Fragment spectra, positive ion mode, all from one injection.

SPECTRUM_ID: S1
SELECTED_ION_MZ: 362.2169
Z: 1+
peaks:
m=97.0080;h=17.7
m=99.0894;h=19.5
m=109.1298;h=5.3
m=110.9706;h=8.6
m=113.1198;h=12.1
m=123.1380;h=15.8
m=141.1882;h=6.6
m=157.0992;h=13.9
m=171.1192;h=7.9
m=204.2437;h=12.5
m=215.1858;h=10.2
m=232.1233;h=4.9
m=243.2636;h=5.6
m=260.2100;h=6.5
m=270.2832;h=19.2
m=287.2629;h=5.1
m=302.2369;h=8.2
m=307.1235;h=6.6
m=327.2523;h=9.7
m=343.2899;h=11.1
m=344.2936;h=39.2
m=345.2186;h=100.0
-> Ion formula C17H32NO7+; adduct and structure open. A better scan would help confirm this. RT = 6.8 min

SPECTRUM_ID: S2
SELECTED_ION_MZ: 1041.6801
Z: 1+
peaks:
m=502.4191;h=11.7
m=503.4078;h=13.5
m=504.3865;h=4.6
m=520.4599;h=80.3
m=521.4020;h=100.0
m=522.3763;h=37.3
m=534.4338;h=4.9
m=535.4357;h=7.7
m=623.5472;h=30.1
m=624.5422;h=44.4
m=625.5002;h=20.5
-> Ion formula probably C52H101N2O14P2+. The selected precursor is its M+2 isotope peak. RT = 6.9 min

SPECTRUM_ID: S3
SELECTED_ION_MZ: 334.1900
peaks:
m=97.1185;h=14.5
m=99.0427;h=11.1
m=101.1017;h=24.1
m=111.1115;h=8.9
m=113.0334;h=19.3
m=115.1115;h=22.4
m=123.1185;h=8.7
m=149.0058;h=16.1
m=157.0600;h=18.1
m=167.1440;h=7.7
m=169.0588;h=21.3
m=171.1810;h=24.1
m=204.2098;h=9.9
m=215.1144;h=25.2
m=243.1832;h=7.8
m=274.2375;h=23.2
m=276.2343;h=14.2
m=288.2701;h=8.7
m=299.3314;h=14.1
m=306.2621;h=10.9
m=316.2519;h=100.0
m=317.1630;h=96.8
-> Losses from the precursor: NH3 to 317.1630. Small ions: 157.0600 C6H9N2O3+, 115.1115 C7H15O+. RT = 7.0 min

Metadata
Organism or sample type: Homo sapiens
Acquired on: LTQ Velos ETD
Study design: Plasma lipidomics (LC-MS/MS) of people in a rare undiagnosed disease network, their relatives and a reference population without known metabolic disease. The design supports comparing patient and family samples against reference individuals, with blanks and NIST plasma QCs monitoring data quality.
Method: LC-MS/MS lipidomics positive mode
Material: blood plasma
Clinical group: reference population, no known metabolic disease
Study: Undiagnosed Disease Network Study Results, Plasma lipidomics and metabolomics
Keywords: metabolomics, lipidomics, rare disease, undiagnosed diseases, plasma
